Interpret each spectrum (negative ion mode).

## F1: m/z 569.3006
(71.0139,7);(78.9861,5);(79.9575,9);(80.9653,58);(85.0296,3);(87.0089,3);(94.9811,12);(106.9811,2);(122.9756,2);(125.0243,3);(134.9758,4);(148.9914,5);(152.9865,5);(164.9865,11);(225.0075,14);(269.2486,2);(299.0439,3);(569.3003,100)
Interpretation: A weak lead: SQMG 17:0, C26H50O11S, [M-H]-. (p = 0.68). Energy setting: 27.5.
Assigned peaks: m/z 569.3003 C26H49O11S- (precursor); m/z 225.0075 C6H9O7S-; m/z 164.9865 C4H5O5S-; m/z 152.9865 C3H5O5S-; m/z 148.9914 C4H5O4S-; m/z 134.9758 C3H3O4S-; m/z 125.0243 C6H5O3-; m/z 122.9756 C2H3O4S-; m/z 94.9811 CH3O3S-; m/z 87.0089 C3H3O3-; m/z 85.0296 C4H5O2-; m/z 80.9653 HO3S-; m/z 78.9861 CH3O2S-; m/z 71.0139 C3H3O2-

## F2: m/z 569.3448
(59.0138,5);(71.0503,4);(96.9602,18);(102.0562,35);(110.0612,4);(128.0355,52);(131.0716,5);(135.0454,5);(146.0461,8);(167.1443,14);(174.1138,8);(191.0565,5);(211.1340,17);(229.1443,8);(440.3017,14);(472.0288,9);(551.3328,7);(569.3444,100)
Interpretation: Mass differences fit C5H7NO3 to 440.3017. Fragments with one fitting formula: 174.1138 C8H16NO3-, 167.1443 C11H19O-, 146.0461 C5H8NO4-, 131.0716 C6H11O3-, 128.0355 C5H6NO3-, 110.0612 C6H8NO-, 102.0562 C4H8NO2-, 71.0503 C4H7O-, 59.0138 C2H3O2-. Energy setting: 27.5.

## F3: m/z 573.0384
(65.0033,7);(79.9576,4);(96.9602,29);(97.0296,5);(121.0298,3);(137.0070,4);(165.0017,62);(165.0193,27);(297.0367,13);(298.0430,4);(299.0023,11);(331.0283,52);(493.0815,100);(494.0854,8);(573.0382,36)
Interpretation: Mass differences fit SO3 to 493.0815. Fragments with one fitting formula: 165.0193 C8H5O4-, 97.0296 C5H5O2-. Energy setting: 27.5.

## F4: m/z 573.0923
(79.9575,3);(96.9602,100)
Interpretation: Likely inorganic or metal-containing ion. (p = 0.65). Energy setting: 27.5.

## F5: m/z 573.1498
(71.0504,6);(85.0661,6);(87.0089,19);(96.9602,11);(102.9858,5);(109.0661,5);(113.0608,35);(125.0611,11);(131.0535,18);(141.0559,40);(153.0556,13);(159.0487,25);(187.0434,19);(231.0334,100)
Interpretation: Fragments with one fitting formula: 141.0559 C7H9O3-, 125.0611 C7H9O2-, 113.0608 C6H9O2-, 109.0661 C7H9O-, 87.0089 C3H3O3-, 85.0661 C5H9O-, 71.0504 C4H7O-. Candidate ion formulas, none certain: C21H33O16S- (score 0.11, explains 87%). Energy setting: 27.5.

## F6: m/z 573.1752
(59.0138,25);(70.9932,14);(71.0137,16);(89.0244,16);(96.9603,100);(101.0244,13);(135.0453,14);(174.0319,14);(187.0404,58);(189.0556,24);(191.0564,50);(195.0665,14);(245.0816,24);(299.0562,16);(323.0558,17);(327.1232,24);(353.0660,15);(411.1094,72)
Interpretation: Tentative composition C26H34ClO12-. (p = 0.61). Energy setting: 27.5.
Assigned peaks: m/z 353.0660 C13H18ClO9-; m/z 327.1232 C13H24ClO7-; m/z 299.0562 C16H11O6-; m/z 245.0816 C14H13O4-; m/z 195.0665 C10H11O4-; m/z 191.0564 C7H11O6-; m/z 189.0556 C11H9O3-; m/z 187.0404 C11H7O3-; m/z 174.0319 C10H6O3-•; m/z 135.0453 C8H7O2-; m/z 101.0244 C4H5O3-; m/z 89.0244 C3H5O3-; m/z 71.0137 C3H3O2-; m/z 59.0138 C2H3O2-

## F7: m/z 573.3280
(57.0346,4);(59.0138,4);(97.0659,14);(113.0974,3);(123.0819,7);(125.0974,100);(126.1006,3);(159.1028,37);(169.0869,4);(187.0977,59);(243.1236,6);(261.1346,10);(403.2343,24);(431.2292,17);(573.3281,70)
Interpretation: Candidate ion formulas, none certain: C29H49O11- (score 0.87, explains 88%). Under C29H49O11-: main product ions: 431.2292 C21H35O9-, 403.2343 C20H35O8-, 261.1346 C12H21O6-, 243.1236 C12H19O5-, 187.0977 C9H15O4-, 159.1028 C8H15O3-, 125.0974 C8H13O-, 123.0819 C8H11O-, 97.0659 C6H9O-, 57.0346 C3H5O-. Energy setting: 27.5.

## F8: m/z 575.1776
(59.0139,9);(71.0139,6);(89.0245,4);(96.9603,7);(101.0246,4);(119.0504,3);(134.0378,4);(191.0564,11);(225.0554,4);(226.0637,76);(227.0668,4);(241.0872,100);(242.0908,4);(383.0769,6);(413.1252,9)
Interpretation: Fragments with one fitting formula: 71.0139 C3H3O2-, 59.0139 C2H3O2-. Energy setting: 27.5.

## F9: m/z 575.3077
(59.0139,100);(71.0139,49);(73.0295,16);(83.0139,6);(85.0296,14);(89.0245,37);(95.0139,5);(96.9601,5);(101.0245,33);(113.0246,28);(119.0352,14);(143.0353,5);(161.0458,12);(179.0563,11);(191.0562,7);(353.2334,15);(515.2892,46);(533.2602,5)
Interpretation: Fragments with one fitting formula: 161.0458 C6H9O5-, 143.0353 C6H7O4-, 119.0352 C4H7O4-, 113.0246 C5H5O3-, 101.0245 C4H5O3-, 95.0139 C5H3O2-, 89.0245 C3H5O3-, 85.0296 C4H5O2-, 83.0139 C4H3O2-, 73.0295 C3H5O2-, 71.0139 C3H3O2-, 59.0139 C2H3O2-. Energy setting: 27.5.

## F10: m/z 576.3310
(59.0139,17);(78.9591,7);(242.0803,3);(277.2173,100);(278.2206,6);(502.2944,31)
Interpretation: C28H51NO9P-; most likely C26H48NO7P as [M+CH3COO]-. No structure assigned. (p = 0.85). Energy setting: 27.5.
Assigned peaks: m/z 502.2944 C25H45NO7P- loss of C3H6O2; m/z 277.2173 C18H29O2-; m/z 78.9591 O3P-; m/z 59.0139 C2H3O2-

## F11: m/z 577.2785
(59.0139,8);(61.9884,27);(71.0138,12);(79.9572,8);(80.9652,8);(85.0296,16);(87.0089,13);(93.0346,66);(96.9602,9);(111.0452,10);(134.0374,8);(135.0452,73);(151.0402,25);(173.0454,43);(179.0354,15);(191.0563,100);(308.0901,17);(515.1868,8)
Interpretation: Fragments with one fitting formula: 111.0452 C6H7O2-, 93.0346 C6H5O-, 87.0089 C3H3O3-, 85.0296 C4H5O2-, 71.0138 C3H3O2-, 59.0139 C2H3O2-. Energy setting: 27.5.

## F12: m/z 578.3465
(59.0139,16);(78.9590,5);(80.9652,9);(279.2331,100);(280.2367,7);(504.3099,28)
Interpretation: A weak lead: LPC 18:2, C26H50NO7P, [M+CH3COO]-. (p = 0.50). Energy setting: 27.5.
Assigned peaks: m/z 504.3099 C25H47NO7P- loss of C3H6O2; m/z 279.2331 C18H31O2-; m/z 78.9590 O3P-; m/z 59.0139 C2H3O2-

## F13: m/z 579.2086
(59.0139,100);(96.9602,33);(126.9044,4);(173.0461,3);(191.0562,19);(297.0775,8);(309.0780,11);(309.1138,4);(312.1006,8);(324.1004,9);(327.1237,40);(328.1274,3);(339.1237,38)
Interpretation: [M+CH3COO]- of C26H32O11; probably Dehydrodiconiferyl alcohol 4-O-beta-D-glucopyranoside, COc1cc(C2Oc3c(OC)cc(C=CCO)cc3C2CO)ccc1OC1OC(CO)C(O)C(O)C1O or a near isomer. (p = 0.79). Energy setting: 27.5.
Assigned peaks: m/z 339.1237 C20H19O5-; m/z 327.1237 C19H19O5-; m/z 309.0780 C18H13O5-; m/z 297.0775 C17H13O5-; m/z 191.0562 C7H11O6-; m/z 59.0139 C2H3O2-
Structure candidates for C26H32O11 [M+CH3COO]-, most likely first: Dehydrodiconiferyl alcohol 4-O-beta-D-glucopyranoside, COc1cc(C2Oc3c(OC)cc(C=CCO)cc3C2CO)ccc1OC1OC(CO)C(O)C(O)C1O (0.35); COc1cc(C2Oc3c(OC)cc(C=CCO)cc3C2COC2OC(CO)C(O)C(O)C2O)ccc1O (0.10); COc1cc(C2Oc3c(OC)cc(C=CCOC4OC(CO)C(O)C(O)C4O)cc3C2CO)ccc1O (0.10); COc1cc(C2Oc3c(OC)cc(C4(O)CC4)cc3C2CO)ccc1OC1OC(CO)C(O)C(O)C1O (0.04); something else (0.41)

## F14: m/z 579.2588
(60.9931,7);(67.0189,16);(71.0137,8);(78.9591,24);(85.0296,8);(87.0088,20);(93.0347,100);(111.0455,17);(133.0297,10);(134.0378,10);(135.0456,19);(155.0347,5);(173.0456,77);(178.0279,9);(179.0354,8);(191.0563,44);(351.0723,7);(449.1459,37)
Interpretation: Fragments with one fitting formula: 111.0455 C6H7O2-, 93.0347 C6H5O-, 87.0088 C3H3O3-, 85.0296 C4H5O2-, 71.0137 C3H3O2-, 67.0189 C4H3O-. Energy setting: 27.5.

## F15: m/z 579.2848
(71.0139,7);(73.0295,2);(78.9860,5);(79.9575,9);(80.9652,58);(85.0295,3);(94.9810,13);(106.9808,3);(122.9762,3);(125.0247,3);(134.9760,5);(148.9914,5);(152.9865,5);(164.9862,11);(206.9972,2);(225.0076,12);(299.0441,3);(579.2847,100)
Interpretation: Probably SQMG 18:2, C27H48O11S, as [M-H]-. (p = 0.85). Energy setting: 27.5.
Assigned peaks: m/z 579.2847 C27H47O11S- (precursor); m/z 299.0441 C9H15O9S-; m/z 225.0076 C6H9O7S-; m/z 164.9862 C4H5O5S-; m/z 152.9865 C3H5O5S-; m/z 148.9914 C4H5O4S-; m/z 134.9760 C3H3O4S-; m/z 125.0247 C6H5O3-; m/z 122.9762 C2H3O4S-; m/z 106.9808 C2H3O3S-; m/z 94.9810 CH3O3S-; m/z 85.0295 C4H5O2-; m/z 80.9652 HO3S-; m/z 78.9860 CH3O2S-; m/z 71.0139 C3H3O2-

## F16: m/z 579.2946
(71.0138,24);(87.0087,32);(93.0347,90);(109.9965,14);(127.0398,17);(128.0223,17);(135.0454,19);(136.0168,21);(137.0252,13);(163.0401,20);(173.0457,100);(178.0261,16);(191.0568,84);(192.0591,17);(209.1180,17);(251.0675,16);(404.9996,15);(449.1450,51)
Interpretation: Fragments with one fitting formula: 173.0457 C7H9O5-, 93.0347 C6H5O-, 87.0087 C3H3O3-, 71.0138 C3H3O2-. Energy setting: 27.5.

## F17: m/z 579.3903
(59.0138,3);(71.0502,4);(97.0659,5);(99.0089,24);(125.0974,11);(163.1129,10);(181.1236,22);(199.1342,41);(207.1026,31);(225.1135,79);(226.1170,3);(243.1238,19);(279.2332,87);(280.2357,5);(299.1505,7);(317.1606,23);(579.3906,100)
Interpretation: Tentative composition C33H55O8-. Energy setting: 27.5.
Assigned peaks: m/z 579.3906 C33H55O8- (precursor); m/z 317.1606 C15H25O7-; m/z 299.1505 C15H23O6-; m/z 279.2332 C18H31O2-; m/z 243.1238 C12H19O5-; m/z 225.1135 C12H17O4-; m/z 207.1026 C12H15O3-; m/z 199.1342 C11H19O3-; m/z 181.1236 C11H17O2-; m/z 163.1129 C11H15O-; m/z 125.0974 C8H13O-; m/z 99.0089 C4H3O3-; m/z 97.0659 C6H9O-; m/z 71.0502 C4H7O-

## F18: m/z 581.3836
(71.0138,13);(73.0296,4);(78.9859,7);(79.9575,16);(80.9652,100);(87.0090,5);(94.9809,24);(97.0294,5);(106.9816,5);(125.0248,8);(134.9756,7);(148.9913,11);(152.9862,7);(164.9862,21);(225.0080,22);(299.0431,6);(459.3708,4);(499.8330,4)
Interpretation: Fragments with one fitting formula: 125.0248 C6H5O3-, 87.0090 C3H3O3-, 71.0138 C3H3O2-. Energy setting: 27.5.

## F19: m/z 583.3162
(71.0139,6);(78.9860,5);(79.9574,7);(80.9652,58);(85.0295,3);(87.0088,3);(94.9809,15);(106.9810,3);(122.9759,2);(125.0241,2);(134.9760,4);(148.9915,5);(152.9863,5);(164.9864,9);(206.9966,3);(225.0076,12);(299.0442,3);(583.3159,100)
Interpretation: A weak lead: SQMG 18:0, C27H52O11S, [M-H]-. (p = 0.53). Energy setting: 27.5.
Assigned peaks: m/z 583.3159 C27H51O11S- (precursor); m/z 299.0442 C9H15O9S-; m/z 225.0076 C6H9O7S-; m/z 206.9966 C6H7O6S-; m/z 164.9864 C4H5O5S-; m/z 152.9863 C3H5O5S-; m/z 148.9915 C4H5O4S-; m/z 134.9760 C3H3O4S-; m/z 106.9810 C2H3O3S-; m/z 94.9809 CH3O3S-; m/z 87.0088 C3H3O3-; m/z 85.0295 C4H5O2-; m/z 80.9652 HO3S-; m/z 78.9860 CH3O2S-; m/z 71.0139 C3H3O2-

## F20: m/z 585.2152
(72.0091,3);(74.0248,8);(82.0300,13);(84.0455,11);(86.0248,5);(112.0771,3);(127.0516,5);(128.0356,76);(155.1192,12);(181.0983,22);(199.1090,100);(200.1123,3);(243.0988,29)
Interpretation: Candidate ion formulas, none certain: C22H37N2O16- (score 0.83, explains 93%). Under C22H37N2O16-: fragment formulas: 243.0988 C10H15N2O5-, 199.1090 C9H15N2O3-, 181.0983 C9H13N2O2-, 155.1192 C8H15N2O-, 128.0356 C5H6NO3-, 127.0516 C5H7N2O2-, 86.0248 C3H4NO2-, 84.0455 C4H6NO-, 82.0300 C4H4NO-, 74.0248 C2H4NO2-. Energy setting: 27.5.

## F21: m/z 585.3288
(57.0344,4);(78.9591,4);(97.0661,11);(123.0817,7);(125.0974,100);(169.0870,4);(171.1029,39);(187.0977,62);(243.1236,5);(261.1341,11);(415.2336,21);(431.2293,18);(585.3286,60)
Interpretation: Tentative composition C30H49O11-. Energy setting: 27.5.
Assigned peaks: m/z 585.3286 C30H49O11- (precursor); m/z 431.2293 C21H35O9-; m/z 415.2336 C21H35O8-; m/z 261.1341 C12H21O6-; m/z 243.1236 C12H19O5-; m/z 187.0977 C9H15O4-; m/z 171.1029 C9H15O3-; m/z 125.0974 C8H13O-; m/z 123.0817 C8H11O-; m/z 97.0661 C6H9O-

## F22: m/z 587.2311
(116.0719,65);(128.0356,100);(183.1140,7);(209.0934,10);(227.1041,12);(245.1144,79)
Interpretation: Fragments with one fitting formula: 128.0356 C5H6NO3-, 116.0719 C5H10NO2-. Energy setting: 27.5.

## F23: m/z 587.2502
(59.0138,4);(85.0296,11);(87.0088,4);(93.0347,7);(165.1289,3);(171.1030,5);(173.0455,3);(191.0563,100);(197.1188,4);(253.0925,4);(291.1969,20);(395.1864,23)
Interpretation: Fragments with one fitting formula: 93.0347 C6H5O-, 85.0296 C4H5O2-. Energy setting: 27.5.

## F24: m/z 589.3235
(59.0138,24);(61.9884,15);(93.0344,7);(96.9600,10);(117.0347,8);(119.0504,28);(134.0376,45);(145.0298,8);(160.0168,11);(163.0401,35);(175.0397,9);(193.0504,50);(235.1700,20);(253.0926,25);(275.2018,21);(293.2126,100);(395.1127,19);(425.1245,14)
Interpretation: Tentative composition C29H49O12-. (p = 0.83). Energy setting: 27.5.
Assigned peaks: m/z 293.2126 C18H29O3-; m/z 275.2018 C18H27O2-; m/z 253.0926 C9H17O8-; m/z 235.1700 C15H23O2-; m/z 193.0504 C10H9O4-; m/z 175.0397 C10H7O3-; m/z 163.0401 C9H7O3-; m/z 145.0298 C9H5O2-; m/z 134.0376 C8H6O2-•; m/z 119.0504 C8H7O-; m/z 117.0347 C8H5O-; m/z 93.0344 C6H5O-; m/z 59.0138 C2H3O2-

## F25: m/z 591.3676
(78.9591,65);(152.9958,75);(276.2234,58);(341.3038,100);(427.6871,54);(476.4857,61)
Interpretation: Tentative composition C30H56O9P-. Energy setting: 27.5.

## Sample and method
Organism listed for the study: Juncus setchuensis
Mass spectrometer: Q Exactive
Data set: Reference metabolome of Juncus setchuensis, several tissues, redundant spectra removed
